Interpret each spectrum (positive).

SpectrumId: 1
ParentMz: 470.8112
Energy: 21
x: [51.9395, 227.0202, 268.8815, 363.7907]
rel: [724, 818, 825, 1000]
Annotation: Reads as inorganic or metal-containing ion. Confidence 0.65. Retention time: 0.6 min.

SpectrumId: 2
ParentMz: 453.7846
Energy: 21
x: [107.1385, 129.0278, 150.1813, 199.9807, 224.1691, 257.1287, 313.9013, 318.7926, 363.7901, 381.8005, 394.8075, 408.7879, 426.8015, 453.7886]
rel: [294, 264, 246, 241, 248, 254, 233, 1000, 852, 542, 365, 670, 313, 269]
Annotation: Reads as inorganic or metal-containing ion. Confidence 0.80. Retention time: 0.6 min.

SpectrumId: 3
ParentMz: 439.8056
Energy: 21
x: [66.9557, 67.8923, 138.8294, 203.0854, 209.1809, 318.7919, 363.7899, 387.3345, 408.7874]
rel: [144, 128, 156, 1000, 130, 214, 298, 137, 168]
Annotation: Reads as inorganic or metal-containing ion. A better scan would help confirm this. Confidence 0.78. Retention time: 0.6 min.

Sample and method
Species: Homo sapiens; human cytomegalovirus
Acquired on: Thermo Orbitrap Exploris 240
Preparation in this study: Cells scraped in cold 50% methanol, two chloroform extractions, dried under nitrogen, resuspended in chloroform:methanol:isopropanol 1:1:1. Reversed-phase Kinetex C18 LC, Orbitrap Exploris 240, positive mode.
This injection: strain: primary human foreskin fibroblasts (HFF); method: positive mode, reversed phase C18; treatment: HCMV infection with vehicle (water); material: cultured primary fibroblast cells; time: 72 hours post infection
Project: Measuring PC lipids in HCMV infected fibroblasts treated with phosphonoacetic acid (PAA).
